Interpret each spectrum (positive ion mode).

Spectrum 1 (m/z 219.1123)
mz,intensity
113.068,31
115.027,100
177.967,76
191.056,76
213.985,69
Ion formula probably C10H16N2NaO2+. This ion alone may not settle the call. Eluted at 193 s.

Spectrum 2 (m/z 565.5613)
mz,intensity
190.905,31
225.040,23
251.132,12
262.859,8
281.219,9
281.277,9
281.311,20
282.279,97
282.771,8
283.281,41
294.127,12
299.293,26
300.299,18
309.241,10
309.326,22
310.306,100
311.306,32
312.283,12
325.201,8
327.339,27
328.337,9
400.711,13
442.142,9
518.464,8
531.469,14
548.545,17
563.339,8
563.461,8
The ion is C36H73N2O2+. A better scan would help confirm this. Eluted at 534 s.

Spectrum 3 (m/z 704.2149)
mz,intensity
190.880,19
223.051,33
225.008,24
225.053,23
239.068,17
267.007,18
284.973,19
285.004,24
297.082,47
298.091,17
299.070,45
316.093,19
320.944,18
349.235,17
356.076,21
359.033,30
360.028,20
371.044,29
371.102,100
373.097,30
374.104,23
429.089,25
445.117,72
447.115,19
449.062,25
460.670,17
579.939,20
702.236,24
Ranked ion formulas (unconfirmed): C26H43NO19P+ 0.09. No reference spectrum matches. Eluted at 523 s.

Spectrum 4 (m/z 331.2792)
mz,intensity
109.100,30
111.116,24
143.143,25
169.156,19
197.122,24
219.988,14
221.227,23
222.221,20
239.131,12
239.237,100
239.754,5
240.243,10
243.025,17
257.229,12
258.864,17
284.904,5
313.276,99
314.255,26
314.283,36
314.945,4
Tentatively the lipid MG 16:0 (C19H38O4, [M+H]+). A better scan would help confirm this. (p = 0.54). Eluted at 432 s.

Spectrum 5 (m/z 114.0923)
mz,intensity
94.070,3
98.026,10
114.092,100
Ion formula probably C6H12NO+. This ion alone may not settle the call. Eluted at 589 s.

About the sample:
MS platform: maXis
Run type: blank
Dataset: Staphylococcus healthy skin isolates
Accession: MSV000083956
